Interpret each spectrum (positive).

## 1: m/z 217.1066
m/z 55.054;0.041 <C4H7+>, 69.070;0.209 <C5H9+>, 83.049;0.210 <C5H7O+>, 89.059;0.070 <C4H9O2+>, 101.059;0.053 <C5H9O2+>, 111.044;0.518 <C6H7O2+>, 129.939;0.038, 133.927;0.036, 135.925;0.046, 155.070;1.000 <C8H11O3+ (loss of C2H6O2)>, 173.080;0.765 <C8H13O4+ (loss of C2H4O)>, 217.106;0.837 <precursor>.
Result: [M+H]+ of C10H16O5; best candidate, uncertain: Lactone G (AA-DEG), O=C1CCCCC(=O)OCCOCCO1. (p = 0.67). It comes off at 10.7 min.
Ranked candidates: Lactone G (AA-DEG), O=C1CCCCC(=O)OCCOCCO1 as [M+H]+: 0.67; bis(2-hydroxyethyl) hexanedioate, O=C(CCCCC(=O)OCCO)OCCO as [M+H-H2O]+: 0.07; 6-[2-(2-hydroxyethoxy)ethoxy]-6-oxohexanoic acid, O=C(O)CCCCC(=O)OCCOCCO as [M+H-H2O]+: 0.06; something else: 0.20

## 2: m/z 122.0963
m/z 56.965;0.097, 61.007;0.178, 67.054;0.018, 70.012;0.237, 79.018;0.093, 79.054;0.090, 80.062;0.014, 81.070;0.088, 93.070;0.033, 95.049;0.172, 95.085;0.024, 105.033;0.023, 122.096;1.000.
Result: Best ion formula, uncertain: C8H12N+. Another ion of the same compound would help confirm this. It comes off at 10.8 min.

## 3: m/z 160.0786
m/z 74.042;0.048, 75.026;0.594 <C3H7S+ (loss of C4H7NO)>, 92.052;0.485 <C3H10NS+ (loss of C4H4O)>, 105.070;0.052, 114.091;0.130 <C6H12NO+ (loss of CH2S)>, 118.032;1.000 <C4H8NOS+ (loss of C3H6)>, 133.065;0.094, 136.042;0.126, 160.076;0.093.
Result: Best ion formula, uncertain: C7H14NOS+. (p = 0.57). It comes off at 11.2 min.

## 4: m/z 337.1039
m/z 81.070;0.050 <C6H9+>, 89.059;0.050, 95.086;0.048 <C7H11+>, 105.070;0.041 <C8H9+>, 109.101;0.102 <C8H13+>, 119.085;0.046 <C9H11+>, 121.101;0.042 <C9H13+>, 135.117;0.044 <C10H15+>, 173.132;0.090, 202.167;0.044, 255.212;0.047, 273.220;0.048, 301.217;0.057, 337.104;1.000 <precursor>.
Result: Best ion formula, uncertain: C18H18NaO5+. (p = 0.69). It comes off at 10.8 min.

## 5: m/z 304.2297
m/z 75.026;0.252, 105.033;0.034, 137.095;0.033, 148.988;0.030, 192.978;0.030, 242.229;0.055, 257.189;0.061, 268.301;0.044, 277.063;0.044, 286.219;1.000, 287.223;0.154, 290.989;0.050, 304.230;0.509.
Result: Losses from the precursor: H2O to 286.219. Candidate ion formulas, none certain: C16H34NO2S+ (46% of fragment height). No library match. It comes off at 10.7 min.

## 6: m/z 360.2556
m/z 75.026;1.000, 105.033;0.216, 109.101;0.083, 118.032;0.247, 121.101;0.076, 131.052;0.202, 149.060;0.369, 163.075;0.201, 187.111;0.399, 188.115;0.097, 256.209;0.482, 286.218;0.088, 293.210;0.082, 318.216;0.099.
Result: Low-mass fragments fit 109.101 C8H13+. Candidate ion formulas, none certain: C19H38NO3S+ (89% of fragment height). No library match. It comes off at 10.8 min.

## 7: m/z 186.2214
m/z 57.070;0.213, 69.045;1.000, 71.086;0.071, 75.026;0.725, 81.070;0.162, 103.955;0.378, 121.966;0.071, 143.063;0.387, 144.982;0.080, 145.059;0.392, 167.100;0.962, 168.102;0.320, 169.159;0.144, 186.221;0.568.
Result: Best ion formula, uncertain: C12H28N+. The call may need more than this one scan. Some main peaks are unassigned, so the spectrum may be mixed. It comes off at 11.1 min.

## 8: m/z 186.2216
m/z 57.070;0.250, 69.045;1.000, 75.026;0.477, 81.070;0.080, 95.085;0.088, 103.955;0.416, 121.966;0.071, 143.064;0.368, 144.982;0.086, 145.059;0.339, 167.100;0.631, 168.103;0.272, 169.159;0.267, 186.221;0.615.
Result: Best ion formula, uncertain: C12H28N+. A better scan would help confirm this. Some main peaks are unassigned, so the spectrum may be mixed. It comes off at 10.7 min.

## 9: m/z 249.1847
m/z 95.086;0.032, 118.077;0.233, 160.124;0.042, 161.096;1.000 <C11H13O+ (loss of C5H12O)>, 162.099;0.046, 176.119;0.099, 249.185;0.136 <precursor>.
Result: Likely formula C16H24O2 ([M+H]+, ion C16H25O2+). (p = 0.76). It comes off at 11.1 min.

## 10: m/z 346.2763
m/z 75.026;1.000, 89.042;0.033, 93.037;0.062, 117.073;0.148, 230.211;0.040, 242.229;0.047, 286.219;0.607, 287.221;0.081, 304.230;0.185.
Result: Losses from the precursor: C3H6 to 304.230. Candidate ion formulas, none certain: C19H40NO2S+ (81% of fragment height). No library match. It comes off at 11.2 min.

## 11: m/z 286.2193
m/z 57.034;0.530 <C3H5O+>, 57.070;0.476 <C4H9+>, 75.026;1.000, 75.044;0.625, 81.070;0.270 <C6H9+>, 95.085;0.383 <C7H11+>, 107.085;0.495 <C8H11+>, 108.089;0.279, 109.101;0.419 <C8H13+>, 135.116;0.302 <C10H15+>, 208.177;0.831, 209.190;0.545 <C14H25O+ (loss of C5H3N)>, 230.212;0.727, 286.218;0.543 <precursor>.
Result: Best ion formula, uncertain: C19H28NO+. Possibly formed in the source. (p = 0.69). It comes off at 11.1 min.

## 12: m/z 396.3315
m/z 57.070;0.136 <C4H9+>, 71.085;0.111 <C5H11+>, 85.101;0.120 <C6H13+>, 89.060;1.000 <C4H9O2+>, 133.086;0.463 <C6H13O3+>, 177.112;0.059 <C8H17O4+>, 195.123;0.040 <C8H19O5+>, 239.149;0.109 <C10H23O6+>.
Result: Tentatively 2-[2-[2-[2-(2-decoxyethoxy)ethoxy]ethoxy]ethoxy]ethanol, CCCCCCCCCCOCCOCCOCCOCCOCCO or a related isomer (C20H42O6, [M+NH4]+). Class: Organooxygen compounds. (p = 0.52). It comes off at 10.9 min.
Ranked candidates for C20H42O6 [M+NH4]+: 2-[2-[2-[2-(2-decoxyethoxy)ethoxy]ethoxy]ethoxy]ethanol, CCCCCCCCCCOCCOCCOCCOCCOCCO: 0.52; CCCCC(C)CCCCOCCOCCOCCOCCOCCO: 0.06; CCCCCCC(C)CCOCCOCCOCCOCCOCCO: 0.05; CC(C)CCCCCCCOCCOCCOCCOCCOCCO: 0.04; CCCCCC(C)CCCOCCOCCOCCOCCOCCO: 0.04; something else: 0.29

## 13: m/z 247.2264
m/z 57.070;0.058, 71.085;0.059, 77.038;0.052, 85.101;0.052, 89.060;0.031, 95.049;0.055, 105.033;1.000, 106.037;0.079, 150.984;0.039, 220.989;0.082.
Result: Best ion formula, uncertain: C14H31O3+. It comes off at 10.8 min.

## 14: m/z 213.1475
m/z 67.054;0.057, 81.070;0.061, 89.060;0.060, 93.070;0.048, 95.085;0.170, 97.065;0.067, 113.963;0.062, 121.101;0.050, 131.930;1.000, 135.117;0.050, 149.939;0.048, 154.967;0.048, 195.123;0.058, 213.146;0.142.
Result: Low-mass fragments fit 89.060 C4H9O2+, 81.070 C6H9+. No confident formula. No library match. It comes off at 10.8 min.

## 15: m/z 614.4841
m/z 57.070;0.082 <C4H9+>, 59.049;1.000 <C3H7O+>, 71.085;0.071 <C5H11+>, 87.044;0.045 <C4H7O2+>, 89.060;0.177 <C4H9O2+>, 117.091;0.045 <C6H13O2+>, 125.058;0.031, 133.086;0.065 <C6H13O3+>, 173.154;0.061 <C10H21O2+>, 227.201;0.212 <C14H27O2+>, 384.710;0.043, 500.126;0.049, 505.614;0.049.
Result: Likely formula C31H64O10 ([M+NH4]+, ion C31H68NO10+). Class: Organooxygen compounds. (p = 0.89). It comes off at 11.1 min.
Ranked candidates for C31H64O10 [M+NH4]+: CCCCOCC(C)OCC(C)OCC(C)OCC(C)OCC(C)OCC(C)OCC(C)OCC(C)OCC(C)O: 0.46; CCCCOC(C)COC(C)COC(C)COC(C)COC(C)COC(C)COC(C)COC(C)COC(C)CO: 0.09; something else: 0.45

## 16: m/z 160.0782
m/z 74.042;0.100, 75.026;0.692 <C3H7S+ (loss of C4H7NO)>, 92.053;0.604 <C3H10NS+ (loss of C4H4O)>, 95.085;0.040, 113.964;0.049, 114.091;0.166 <C6H12NO+ (loss of CH2S)>, 117.070;0.066, 117.959;0.034, 118.032;1.000 <C4H8NOS+ (loss of C3H6)>, 119.032;0.033, 133.065;0.152, 136.042;0.169, 142.086;0.043, 160.077;0.098 <precursor>.
Result: Best ion formula, uncertain: C7H14NOS+. (p = 0.57). It comes off at 10.7 min.

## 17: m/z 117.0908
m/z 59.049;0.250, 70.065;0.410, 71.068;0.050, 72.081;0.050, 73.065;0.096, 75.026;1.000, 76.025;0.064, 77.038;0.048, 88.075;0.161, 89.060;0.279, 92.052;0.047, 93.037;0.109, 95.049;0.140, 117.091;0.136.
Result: Losses from the precursor: C2H4 to 89.060. Low-mass fragments fit 89.060 C4H9O2+, 88.075 C4H10NO+, 72.081 C4H10N+, 70.065 C4H8N+, 59.049 C3H7O+. Often a marker: 89.060 (polyethylene glycol unit), 70.065 (proline immonium); isomers are possible. No confident formula. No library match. It comes off at 10.8 min.

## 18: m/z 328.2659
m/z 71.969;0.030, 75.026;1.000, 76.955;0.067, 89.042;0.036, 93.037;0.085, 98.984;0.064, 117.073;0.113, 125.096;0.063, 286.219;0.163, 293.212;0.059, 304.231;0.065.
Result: Losses from the precursor: C3H6 to 286.219. Candidate ion formulas, none certain: C19H38NOS+ (50% of fragment height). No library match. It comes off at 10.7 min.

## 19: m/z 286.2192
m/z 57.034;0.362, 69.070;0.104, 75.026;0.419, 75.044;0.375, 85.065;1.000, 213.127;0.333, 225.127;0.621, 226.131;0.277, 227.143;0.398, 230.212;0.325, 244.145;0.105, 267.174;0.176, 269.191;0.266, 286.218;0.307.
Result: Losses from the precursor: NH3 to 269.191. Low-mass fragments fit 75.044 C3H7O2+, 69.070 C5H9+, 57.034 C3H5O+. No confident formula. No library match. It comes off at 10.7 min.

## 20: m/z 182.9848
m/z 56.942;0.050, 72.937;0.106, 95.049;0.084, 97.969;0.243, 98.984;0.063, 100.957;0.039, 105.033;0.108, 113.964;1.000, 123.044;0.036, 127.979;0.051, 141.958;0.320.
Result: Likely inorganic or metal-containing ion. (p = 0.80). It comes off at 10.7 min.

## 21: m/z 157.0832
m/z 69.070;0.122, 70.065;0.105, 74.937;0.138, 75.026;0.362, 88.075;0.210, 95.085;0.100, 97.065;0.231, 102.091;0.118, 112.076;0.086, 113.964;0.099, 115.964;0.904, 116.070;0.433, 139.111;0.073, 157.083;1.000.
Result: Low-mass fragments fit 116.070 C5H10NO2+, 88.075 C4H10NO+. No confident formula. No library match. It comes off at 10.8 min.

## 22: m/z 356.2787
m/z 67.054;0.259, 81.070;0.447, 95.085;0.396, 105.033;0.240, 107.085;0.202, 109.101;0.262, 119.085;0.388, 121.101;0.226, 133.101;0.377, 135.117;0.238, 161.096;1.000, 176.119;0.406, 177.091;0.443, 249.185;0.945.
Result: Low-mass fragments fit 107.085 C8H11+, 95.085 C7H11+, 81.070 C6H9+. Candidate ion formulas, none certain: C20H38NO4+ (91% of fragment height). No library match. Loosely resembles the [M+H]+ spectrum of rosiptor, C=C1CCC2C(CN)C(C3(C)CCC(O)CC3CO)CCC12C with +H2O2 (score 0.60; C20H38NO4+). It comes off at 10.8 min.

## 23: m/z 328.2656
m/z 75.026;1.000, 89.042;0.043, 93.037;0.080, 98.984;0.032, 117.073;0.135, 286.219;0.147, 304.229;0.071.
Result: Losses from the precursor: C3H6 to 286.219. Candidate ion formulas, none certain: C19H38NOS+ (72% of fragment height). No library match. It comes off at 11.1 min.

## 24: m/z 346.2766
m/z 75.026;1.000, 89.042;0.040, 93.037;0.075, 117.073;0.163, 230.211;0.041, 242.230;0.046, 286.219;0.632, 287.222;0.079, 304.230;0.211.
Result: Losses from the precursor: C3H6 to 304.230. Candidate ion formulas, none certain: C19H40NO2S+ (82% of fragment height). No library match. It comes off at 10.8 min.

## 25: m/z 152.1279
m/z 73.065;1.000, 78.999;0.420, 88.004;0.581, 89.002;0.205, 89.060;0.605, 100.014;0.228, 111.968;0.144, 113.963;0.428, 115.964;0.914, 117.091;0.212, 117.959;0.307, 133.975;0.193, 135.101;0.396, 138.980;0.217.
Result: [M+NH4]+ of C6H14O3; best candidate, uncertain: 2-(2-Ethoxyethoxy)ethanol, CCOCCOCCO. Some main peaks are unassigned, so the spectrum may be mixed. It comes off at 11.0 min.

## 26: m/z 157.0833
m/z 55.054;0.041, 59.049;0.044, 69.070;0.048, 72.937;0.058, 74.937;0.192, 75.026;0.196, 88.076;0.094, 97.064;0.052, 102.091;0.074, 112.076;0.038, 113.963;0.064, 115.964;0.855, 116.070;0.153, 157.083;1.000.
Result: Ion formula C6H14NaO3+; adduct and structure open. Another ion of the same compound would help confirm this. Some main peaks are unassigned, so the spectrum may be mixed. It comes off at 11.0 min.

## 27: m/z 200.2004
m/z 57.070;0.062 <C4H9+>, 67.054;0.062 <C5H7+>, 69.070;0.223 <C5H9+>, 74.096;0.161 <C4H12N+>, 81.070;0.061 <C6H9+>, 88.076;0.064 <C4H10NO+>, 95.086;0.060 <C7H11+>, 96.961;0.065, 113.964;0.052, 117.959;0.269, 128.951;0.168, 137.964;0.046, 158.154;0.057 <C9H20NO+ (loss of C3H6)>, 200.201;1.000 <precursor>.
Result: Likely formula C12H25NO ([M+H]+, ion C12H26NO+). (p = 0.72). It comes off at 10.7 min.
Ranked candidates for C12H25NO [M+H]+: N,N-diethyloctanamide, CCCCCCCC(=O)N(CC)CC: 0.10; Dodecanamide, CCCCCCCCCCCC(N)=O: 0.05; something else: 0.85

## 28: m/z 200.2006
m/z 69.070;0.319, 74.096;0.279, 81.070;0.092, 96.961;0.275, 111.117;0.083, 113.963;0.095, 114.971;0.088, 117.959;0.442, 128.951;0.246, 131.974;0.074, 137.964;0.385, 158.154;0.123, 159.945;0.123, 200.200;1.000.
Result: Likely formula C12H25NO ([M+H]+, ion C12H26NO+). It comes off at 11.1 min.

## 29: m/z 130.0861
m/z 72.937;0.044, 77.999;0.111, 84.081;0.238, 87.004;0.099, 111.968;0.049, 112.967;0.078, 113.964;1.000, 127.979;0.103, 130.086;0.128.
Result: Likely formula C6H11NO2 ([M+H]+, ion C6H12NO2+). Some main peaks are unassigned, so the spectrum may be mixed. It comes off at 10.9 min.

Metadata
Listed for the study as a whole: Bacteria, Fungi
Mass spectrometer: Q Exactive Plus
Preparation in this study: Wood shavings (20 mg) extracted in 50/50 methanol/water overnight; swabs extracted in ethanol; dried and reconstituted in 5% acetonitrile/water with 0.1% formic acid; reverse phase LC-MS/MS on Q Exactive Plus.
Material: wood shavings extract
Extract: 50% methanol soak
Method: reverse phase LC-MS/MS, Q Exactive Plus
Data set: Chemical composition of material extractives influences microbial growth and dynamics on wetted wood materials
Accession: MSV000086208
